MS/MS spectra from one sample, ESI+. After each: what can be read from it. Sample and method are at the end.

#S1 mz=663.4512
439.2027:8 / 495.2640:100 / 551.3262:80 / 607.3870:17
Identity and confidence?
Fragments: 607.3870 C38H56O4P+, 551.3262 C34H48O4P+, 495.2640 C30H40O4P+, 439.2027 C26H32O4P+. [M+H]+ of C42H63O4P; probably Tris(2,4-di-tert-butylphenyl)phosphate, CC(C)(C)c1ccc(OP(=O)(Oc2ccc(C(C)(C)C)cc2C(C)(C)C)Oc2ccc(C(C)(C)C)cc2C(C)(C)C)c(C(C)(C)C)c1 or a near isomer. Likely class: Organic phosphoric acids and derivatives. Confidence 0.74. RT 2.4 min.
Chance of each structure for C42H63O4P [M+H]+: Tris(2,4-di-tert-butylphenyl)phosphate, CC(C)(C)c1ccc(OP(=O)(Oc2ccc(C(C)(C)C)cc2C(C)(C)C)Oc2ccc(C(C)(C)C)cc2C(C)(C)C)c(C(C)(C)C)c1 (0.39); tris(3,5-ditert-butylphenyl) phosphate, CC(C)(C)c1cc(OP(=O)(Oc2cc(C(C)(C)C)cc(C(C)(C)C)c2)Oc2cc(C(C)(C)C)cc(C(C)(C)C)c2)cc(C(C)(C)C)c1 (0.04); something else (0.57)

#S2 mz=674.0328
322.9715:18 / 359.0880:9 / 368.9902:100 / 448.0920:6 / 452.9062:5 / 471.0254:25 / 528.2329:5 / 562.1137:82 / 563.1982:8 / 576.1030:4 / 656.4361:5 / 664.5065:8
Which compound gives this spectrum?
Likely inorganic or metal-containing ion. A better scan would help confirm this. Confidence 0.68. RT 2.5 min.

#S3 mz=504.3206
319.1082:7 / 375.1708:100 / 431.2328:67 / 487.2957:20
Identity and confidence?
Mass differences fit NH3 to 487.2957. Ion formula probably C29H47NO4P+. Confidence 0.59. RT 2.8 min.
Chance of each structure for C29H43O4P [M+NH4]+: CC(C)(C)c1cc2c(c(C(C)(C)C)c1)OP(=O)(O)Oc1c(cc(C(C)(C)C)cc1C(C)(C)C)C2 (0.47); something else (0.53)

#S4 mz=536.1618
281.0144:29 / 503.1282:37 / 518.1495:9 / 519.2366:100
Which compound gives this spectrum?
Likely siloxane background ion. A better scan would help confirm this. Confidence 0.93. RT 2.4 min.

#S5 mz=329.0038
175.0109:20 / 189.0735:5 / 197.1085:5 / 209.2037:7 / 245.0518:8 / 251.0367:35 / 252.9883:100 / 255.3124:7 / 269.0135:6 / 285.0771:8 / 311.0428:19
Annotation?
Likely inorganic or metal-containing ion. A better scan would help confirm this. Confidence 0.76. RT 1.7 min.

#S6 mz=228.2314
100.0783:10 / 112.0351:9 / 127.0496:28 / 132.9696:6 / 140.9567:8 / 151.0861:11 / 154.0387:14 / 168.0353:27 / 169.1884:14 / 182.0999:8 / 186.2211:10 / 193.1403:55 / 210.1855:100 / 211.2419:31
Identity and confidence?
Mass differences fit C2H2O to 186.2211. No confident formula. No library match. RT 2.1 min.

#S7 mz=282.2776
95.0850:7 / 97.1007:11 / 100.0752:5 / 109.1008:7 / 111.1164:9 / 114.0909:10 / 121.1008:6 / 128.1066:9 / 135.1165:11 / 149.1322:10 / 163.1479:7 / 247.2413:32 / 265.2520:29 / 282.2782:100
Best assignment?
Mass differences fit NH3 to 265.2520, H2O + NH3 to 247.2413. Assigned ions: 265.2520 C18H33O+, 247.2413 C18H31+. A weak lead: FA 18:1 amide, C18H35NO, [M+H]+. Confidence 0.61. RT 1.0 min.

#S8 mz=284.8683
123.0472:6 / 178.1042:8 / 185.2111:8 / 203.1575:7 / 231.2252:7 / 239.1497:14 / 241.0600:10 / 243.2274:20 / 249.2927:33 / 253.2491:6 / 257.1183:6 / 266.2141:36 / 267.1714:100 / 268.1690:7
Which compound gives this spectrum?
Likely inorganic or metal-containing ion. A better scan would help confirm this. Confidence 0.78. RT 2.2 min.

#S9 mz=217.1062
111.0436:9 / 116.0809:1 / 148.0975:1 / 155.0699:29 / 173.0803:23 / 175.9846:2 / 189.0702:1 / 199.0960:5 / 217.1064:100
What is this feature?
Mass differences fit H2O to 199.0960. Small ions: 173.0803 C8H13O4+, 155.0699 C8H11O3+, 111.0436 C6H7O2+. Tentative formulas, best first: C10H17O5+ (score 0.80, explains 76%). Top candidate: [M+H]+ of C10H16O5. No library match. RT 2.4 min.

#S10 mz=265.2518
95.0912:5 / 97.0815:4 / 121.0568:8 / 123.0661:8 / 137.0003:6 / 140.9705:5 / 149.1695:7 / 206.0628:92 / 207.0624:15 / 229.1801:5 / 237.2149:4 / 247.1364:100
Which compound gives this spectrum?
Ion formula probably C18H33O+. A better scan would help confirm this. Much of the strong signal is not assigned to this ion. RT 2.3 min.

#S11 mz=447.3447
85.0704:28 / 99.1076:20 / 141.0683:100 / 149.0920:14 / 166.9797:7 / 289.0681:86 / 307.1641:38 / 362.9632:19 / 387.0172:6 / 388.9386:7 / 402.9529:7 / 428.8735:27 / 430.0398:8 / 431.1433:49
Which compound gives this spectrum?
Ion formula probably C28H47O4+. A better scan would help confirm this. Much of the strong signal is not assigned to this ion. RT 2.2 min.

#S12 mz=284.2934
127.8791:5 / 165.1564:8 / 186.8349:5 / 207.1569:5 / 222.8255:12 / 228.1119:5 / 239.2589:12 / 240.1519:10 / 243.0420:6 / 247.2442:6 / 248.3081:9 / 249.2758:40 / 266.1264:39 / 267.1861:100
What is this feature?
Ion formula probably C18H38NO+. A better scan would help confirm this. Much of the strong signal is not assigned to this ion. RT 1.2 min.

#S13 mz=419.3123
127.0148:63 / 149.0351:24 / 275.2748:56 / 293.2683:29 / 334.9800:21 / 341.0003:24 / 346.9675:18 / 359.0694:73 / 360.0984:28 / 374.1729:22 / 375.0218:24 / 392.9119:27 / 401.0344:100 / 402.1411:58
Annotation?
Ion formula probably C26H43O4+. Much of the strong signal is not assigned to this ion. RT 2.2 min.

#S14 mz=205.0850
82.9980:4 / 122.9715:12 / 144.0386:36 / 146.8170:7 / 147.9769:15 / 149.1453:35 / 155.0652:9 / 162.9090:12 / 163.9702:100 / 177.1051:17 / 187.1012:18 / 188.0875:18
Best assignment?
Likely inorganic or metal-containing ion. A better scan would help confirm this. Confidence 0.78. RT 2.4 min.

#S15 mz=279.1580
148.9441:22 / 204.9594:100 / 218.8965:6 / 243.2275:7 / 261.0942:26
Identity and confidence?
Ion formula probably C16H23O4+. A better scan would help confirm this. Much of the strong signal is not assigned to this ion. RT 2.1 min.

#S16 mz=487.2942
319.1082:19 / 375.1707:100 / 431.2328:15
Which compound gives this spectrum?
Mass differences fit C4H8 to 431.2328. [M+H]+ of C29H43O4P; best candidate, uncertain: CC(C)(C)c1cc2c(c(C(C)(C)C)c1)OP(=O)(O)Oc1c(cc(C(C)(C)C)cc1C(C)(C)C)C2. Likely class: Organic phosphoric acids and derivatives. Confidence 0.54. RT 2.8 min.
Chance of each structure for C29H43O4P [M+H]+: CC(C)(C)c1cc2c(c(C(C)(C)C)c1)OP(=O)(O)Oc1c(cc(C(C)(C)C)cc1C(C)(C)C)C2 (0.54); CC(C)(C)c1ccc2c(C(C)(C)C)c1Cc1c(C(C)(C)C)ccc(c1C(C)(C)C)OP(=O)(O)O2 (0.04); COP1(=O)Oc2c(cc(C(C)(C)C)cc2C(C)(C)C)-c2cc(C(C)(C)C)cc(C(C)(C)C)c2O1 (0.04); CC(C)(C)c1cc2c(c(C(C)(C)C)c1)Cc1c(cc(C(C)(C)C)cc1C(C)(C)C)OP(=O)(O)O2 (0.04); something else (0.34)

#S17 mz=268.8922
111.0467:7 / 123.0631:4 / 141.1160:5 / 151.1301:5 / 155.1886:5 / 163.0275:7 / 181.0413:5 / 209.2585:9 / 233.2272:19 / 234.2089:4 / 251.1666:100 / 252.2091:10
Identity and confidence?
Likely inorganic or metal-containing ion. A better scan would help confirm this. Confidence 0.75. RT 0.7 min.

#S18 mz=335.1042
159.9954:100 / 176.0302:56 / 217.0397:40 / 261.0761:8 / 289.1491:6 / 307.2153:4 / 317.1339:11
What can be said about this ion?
Ion formula probably C16H19N2O4S+. A better scan would help confirm this. RT 2.7 min.

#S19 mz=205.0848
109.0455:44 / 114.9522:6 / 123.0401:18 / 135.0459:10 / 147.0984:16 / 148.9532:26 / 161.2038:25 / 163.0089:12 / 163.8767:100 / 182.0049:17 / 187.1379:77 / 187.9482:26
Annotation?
Likely inorganic or metal-containing ion. A better scan would help confirm this. Confidence 0.78. RT 1.4 min.

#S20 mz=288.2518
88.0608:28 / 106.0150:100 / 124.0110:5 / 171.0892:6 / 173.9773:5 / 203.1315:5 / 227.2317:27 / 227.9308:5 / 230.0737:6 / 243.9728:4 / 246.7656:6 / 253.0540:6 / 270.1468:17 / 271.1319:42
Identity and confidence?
Ion formula probably C16H34NO3+. A better scan would help confirm this. Much of the strong signal is not assigned to this ion. RT 1.3 min.

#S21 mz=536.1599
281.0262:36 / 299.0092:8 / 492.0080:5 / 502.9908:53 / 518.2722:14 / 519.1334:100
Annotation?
Likely siloxane background ion. A better scan would help confirm this. Confidence 0.93. RT 1.4 min.

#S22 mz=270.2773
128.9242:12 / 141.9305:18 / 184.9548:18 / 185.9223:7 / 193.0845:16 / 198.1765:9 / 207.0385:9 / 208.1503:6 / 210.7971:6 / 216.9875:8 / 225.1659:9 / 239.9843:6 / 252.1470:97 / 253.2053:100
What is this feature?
Ion formula probably C17H36NO+. A better scan would help confirm this. Much of the strong signal is not assigned to this ion. RT 1.7 min.

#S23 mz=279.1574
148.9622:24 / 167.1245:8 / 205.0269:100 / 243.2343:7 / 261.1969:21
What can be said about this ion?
Ion formula probably C16H23O4+. A better scan would help confirm this. Much of the strong signal is not assigned to this ion. RT 1.1 min.

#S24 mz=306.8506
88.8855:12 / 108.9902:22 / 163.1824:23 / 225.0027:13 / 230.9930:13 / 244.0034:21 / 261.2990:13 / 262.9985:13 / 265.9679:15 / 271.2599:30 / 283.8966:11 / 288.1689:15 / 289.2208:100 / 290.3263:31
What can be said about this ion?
Likely inorganic or metal-containing ion. A better scan would help confirm this. Confidence 0.74. RT 1.5 min.

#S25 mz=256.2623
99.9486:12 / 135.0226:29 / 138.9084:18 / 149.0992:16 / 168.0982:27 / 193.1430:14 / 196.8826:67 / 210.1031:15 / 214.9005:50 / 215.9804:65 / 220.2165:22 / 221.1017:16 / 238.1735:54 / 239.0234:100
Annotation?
Ion formula probably C16H34NO+. A better scan would help confirm this. Much of the strong signal is not assigned to this ion. RT 1.1 min.

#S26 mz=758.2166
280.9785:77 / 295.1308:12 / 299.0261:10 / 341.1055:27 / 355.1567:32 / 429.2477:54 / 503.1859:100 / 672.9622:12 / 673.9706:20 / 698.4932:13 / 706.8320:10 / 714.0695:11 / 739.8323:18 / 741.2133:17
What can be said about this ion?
Likely siloxane background ion. A better scan would help confirm this. Confidence 0.93. RT 2.3 min.

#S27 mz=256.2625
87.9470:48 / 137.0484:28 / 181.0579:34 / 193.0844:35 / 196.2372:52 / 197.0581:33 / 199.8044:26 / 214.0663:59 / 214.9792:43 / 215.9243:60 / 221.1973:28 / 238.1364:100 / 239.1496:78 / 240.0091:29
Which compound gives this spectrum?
Ion formula probably C16H34NO+. A better scan would help confirm this. Much of the strong signal is not assigned to this ion. RT 2.2 min.

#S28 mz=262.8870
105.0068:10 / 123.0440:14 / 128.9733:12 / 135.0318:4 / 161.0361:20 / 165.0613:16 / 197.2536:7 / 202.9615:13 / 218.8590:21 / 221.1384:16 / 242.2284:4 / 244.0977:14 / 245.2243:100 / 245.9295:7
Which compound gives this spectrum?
Likely inorganic or metal-containing ion. A better scan would help confirm this. Confidence 0.78. RT 1.5 min.

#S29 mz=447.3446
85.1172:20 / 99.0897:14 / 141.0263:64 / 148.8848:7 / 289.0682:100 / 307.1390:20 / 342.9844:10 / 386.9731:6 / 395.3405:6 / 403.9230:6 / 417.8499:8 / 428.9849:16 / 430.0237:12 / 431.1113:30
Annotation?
Ion formula probably C28H47O4+. A better scan would help confirm this. Much of the strong signal is not assigned to this ion. RT 1.2 min.

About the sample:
Organism: Homo sapiens
Instrument: LTQ Orbitrap Velos
Time: 3 hours
Treatment: icMERS-CoV infection
Material: Calu-3 2B4 cells
Method: lipidomics, positive mode
Title: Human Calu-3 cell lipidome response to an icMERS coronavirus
